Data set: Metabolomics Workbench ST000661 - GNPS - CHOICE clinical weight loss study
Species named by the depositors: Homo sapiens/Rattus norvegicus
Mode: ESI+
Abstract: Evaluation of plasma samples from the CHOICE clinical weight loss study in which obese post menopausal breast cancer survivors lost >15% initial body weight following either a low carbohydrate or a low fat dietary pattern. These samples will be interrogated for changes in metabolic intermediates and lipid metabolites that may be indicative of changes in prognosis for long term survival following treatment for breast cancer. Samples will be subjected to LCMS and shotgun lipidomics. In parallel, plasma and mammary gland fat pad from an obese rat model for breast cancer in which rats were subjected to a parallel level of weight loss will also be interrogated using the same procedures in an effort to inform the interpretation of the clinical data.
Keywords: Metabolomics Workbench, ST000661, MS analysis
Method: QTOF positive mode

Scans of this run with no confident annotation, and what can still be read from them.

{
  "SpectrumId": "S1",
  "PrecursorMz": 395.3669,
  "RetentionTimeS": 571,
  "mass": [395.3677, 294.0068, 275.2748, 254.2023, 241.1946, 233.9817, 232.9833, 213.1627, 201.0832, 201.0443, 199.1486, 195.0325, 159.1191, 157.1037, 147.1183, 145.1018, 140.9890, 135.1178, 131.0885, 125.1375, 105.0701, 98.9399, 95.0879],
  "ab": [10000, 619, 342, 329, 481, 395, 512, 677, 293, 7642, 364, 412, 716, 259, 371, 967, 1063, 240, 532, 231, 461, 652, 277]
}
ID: Low-mass fragments fit 145.1018 C11H13+, 105.0701 C8H9+.

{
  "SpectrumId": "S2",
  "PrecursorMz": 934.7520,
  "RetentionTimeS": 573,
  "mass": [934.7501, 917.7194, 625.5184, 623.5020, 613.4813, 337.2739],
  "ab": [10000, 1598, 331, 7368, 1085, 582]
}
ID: Likely formula C59H96O7 ([M+NH4]+, ion C59H100NO7+). Likely class: Glycerolipids.

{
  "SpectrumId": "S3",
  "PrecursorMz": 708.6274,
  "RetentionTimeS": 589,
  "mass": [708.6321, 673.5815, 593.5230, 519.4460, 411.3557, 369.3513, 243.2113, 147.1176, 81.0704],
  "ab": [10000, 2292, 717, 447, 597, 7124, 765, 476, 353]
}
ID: Tentatively CCCc1oc(CCCCCCCCCCC(=O)OC2CCC3(C)C(=CCC4C3CCC3(C)C(C(C)CCCC(C)C)CCC43)C2)c(C)c1C or a related isomer (C47H78O3, [M+NH4]+).

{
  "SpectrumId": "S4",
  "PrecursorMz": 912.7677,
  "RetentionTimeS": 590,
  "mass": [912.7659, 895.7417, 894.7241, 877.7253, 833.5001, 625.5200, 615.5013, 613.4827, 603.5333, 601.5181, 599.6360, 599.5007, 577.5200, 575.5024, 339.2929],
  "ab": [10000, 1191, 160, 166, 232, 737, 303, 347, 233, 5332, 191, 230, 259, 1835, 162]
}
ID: Mass differences fit NH3 to 895.7417. Assigned ions: 895.7417 C57H99O7+, 601.5181 C39H69O4+, 575.5024 C37H67O4+. Best ion formula, uncertain: C57H102NO7+.

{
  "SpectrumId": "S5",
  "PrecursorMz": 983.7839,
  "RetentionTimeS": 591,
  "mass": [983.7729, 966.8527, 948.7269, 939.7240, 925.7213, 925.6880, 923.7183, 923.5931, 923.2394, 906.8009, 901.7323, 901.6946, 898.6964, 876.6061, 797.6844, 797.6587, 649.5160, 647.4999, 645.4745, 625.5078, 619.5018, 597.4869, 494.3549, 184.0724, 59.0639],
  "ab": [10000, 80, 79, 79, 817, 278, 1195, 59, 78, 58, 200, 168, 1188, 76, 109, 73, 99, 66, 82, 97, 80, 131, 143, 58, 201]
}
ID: Best ion formula, uncertain: C63H103N2O6+. Another ion of the same compound would help confirm this.

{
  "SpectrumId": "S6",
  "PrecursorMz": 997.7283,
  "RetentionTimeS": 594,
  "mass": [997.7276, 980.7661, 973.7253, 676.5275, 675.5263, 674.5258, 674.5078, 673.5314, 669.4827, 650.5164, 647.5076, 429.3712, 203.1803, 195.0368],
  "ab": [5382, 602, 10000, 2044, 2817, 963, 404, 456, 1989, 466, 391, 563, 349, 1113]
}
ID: Best ion formula, uncertain: C65H98NaO6+. Another ion of the same compound would help confirm this.

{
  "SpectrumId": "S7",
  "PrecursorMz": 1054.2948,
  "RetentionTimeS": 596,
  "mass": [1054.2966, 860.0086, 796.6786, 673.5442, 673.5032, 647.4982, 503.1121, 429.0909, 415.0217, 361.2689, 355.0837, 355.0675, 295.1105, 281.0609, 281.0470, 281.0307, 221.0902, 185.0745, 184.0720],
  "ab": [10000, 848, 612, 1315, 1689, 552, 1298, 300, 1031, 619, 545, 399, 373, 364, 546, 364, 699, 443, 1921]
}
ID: Likely siloxane background ion. This scan alone may not settle the call.

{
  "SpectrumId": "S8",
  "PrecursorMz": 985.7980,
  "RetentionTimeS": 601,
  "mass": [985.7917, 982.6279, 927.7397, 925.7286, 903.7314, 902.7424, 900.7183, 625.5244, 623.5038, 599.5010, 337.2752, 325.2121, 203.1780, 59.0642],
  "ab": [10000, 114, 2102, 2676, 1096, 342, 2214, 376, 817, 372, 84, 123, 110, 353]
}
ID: Best ion formula, uncertain: C63H105N2O6+. Another ion of the same compound would help confirm this.

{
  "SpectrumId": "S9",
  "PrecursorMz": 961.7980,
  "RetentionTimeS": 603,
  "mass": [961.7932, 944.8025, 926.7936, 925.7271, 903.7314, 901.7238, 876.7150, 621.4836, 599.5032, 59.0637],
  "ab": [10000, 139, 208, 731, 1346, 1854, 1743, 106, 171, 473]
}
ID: Best ion formula, uncertain: C61H105N2O6+. Another ion of the same compound would help confirm this.

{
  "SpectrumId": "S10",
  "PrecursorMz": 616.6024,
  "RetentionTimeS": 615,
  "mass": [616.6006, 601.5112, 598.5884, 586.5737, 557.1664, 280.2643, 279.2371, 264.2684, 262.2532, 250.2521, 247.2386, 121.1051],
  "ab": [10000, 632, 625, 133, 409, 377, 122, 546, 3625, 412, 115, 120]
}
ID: Ranked ion formulas (unconfirmed): C41H78NO2+ 0.94.

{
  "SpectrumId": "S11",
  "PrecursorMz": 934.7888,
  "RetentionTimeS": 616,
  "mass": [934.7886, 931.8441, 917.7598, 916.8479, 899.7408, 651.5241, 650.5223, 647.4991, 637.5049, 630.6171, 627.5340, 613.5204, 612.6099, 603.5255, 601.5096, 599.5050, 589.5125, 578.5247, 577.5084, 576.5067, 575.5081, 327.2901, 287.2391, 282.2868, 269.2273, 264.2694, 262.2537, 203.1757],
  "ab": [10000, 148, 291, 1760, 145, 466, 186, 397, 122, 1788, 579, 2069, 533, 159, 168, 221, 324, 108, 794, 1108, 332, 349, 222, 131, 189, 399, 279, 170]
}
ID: Mass differences fit NH3 to 917.7598. Best ion formula, uncertain: C60H104NO6+.

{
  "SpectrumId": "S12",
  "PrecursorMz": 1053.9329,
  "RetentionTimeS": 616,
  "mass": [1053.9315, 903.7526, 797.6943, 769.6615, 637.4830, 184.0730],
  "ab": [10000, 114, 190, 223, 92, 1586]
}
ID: Likely formula C63H125N2O7P ([M+H]+, ion C63H126N2O7P+).
Candidates for C63H125N2O7P [M+H]+, with the chance of each: CCCCCCCCCCCCCC=CC(OC(=O)CCCCCCCCCCCCCCC)C(COP(=O)([O-])OCC[N+](C)(C)C)NC(=O)CCCCCCCCCCCCCCCCCCCCCCC, p=10% | CCCCCCCCCCCC=CC(OC(=O)CCCCCCCCCCCCCCC)C(COP(=O)([O-])OCC[N+](C)(C)C)NC(=O)CCCCCCCCCCCCCCCCCCCCCCCCC, p=4% | not listed, p=86%

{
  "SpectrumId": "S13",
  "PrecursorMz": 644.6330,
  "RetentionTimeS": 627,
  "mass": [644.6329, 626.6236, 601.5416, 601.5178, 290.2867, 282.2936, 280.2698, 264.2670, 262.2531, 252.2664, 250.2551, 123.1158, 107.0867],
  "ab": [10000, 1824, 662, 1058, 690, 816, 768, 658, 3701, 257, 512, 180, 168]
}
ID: Mass differences fit H2O to 626.6236. Ranked ion formulas (unconfirmed): C43H82NO2+ 0.87.

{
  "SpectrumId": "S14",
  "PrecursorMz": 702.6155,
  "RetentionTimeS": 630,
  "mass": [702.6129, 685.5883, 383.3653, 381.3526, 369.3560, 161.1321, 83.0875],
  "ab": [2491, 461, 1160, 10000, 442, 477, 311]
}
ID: [M+NH4]+ of C48H76O2; probably SE 28:2/20:4, CCC=CCC=CCC=CCC=CCCCCCCC(=O)OC1CCC2(C)C(=CCC3C2CCC2(C)C(C(C)C=CC(C)C(C)C)CCC32)C1 or a near isomer.
Candidates for C48H76O2 [M+NH4]+, with the chance of each: SE 28:2/20:4, CCC=CCC=CCC=CCC=CCCCCCCC(=O)OC1CCC2(C)C(=CCC3C2CCC2(C)C(C(C)C=CC(C)C(C)C)CCC32)C1, p=72% | CCC=CCC=CCC=CCC=CCCCCCC(=O)OC1CCC2(C)C(=CCC3C2CCC2(C)C(C(C)C=CC(CC)C(C)C)CCC32)C1, p=3% | not listed, p=25%

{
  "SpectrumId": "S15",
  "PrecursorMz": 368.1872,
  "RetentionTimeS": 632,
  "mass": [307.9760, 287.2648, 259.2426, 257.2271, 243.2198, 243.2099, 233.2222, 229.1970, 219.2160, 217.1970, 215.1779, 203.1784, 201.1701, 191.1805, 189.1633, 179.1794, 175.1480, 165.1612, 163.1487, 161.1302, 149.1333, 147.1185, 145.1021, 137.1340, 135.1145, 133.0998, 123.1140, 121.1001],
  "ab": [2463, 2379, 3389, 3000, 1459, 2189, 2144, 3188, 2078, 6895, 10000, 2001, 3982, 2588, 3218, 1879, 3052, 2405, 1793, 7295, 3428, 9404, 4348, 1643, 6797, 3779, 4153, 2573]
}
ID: Best ion formula, uncertain: C22H26NO4+. This scan alone may not settle the call.
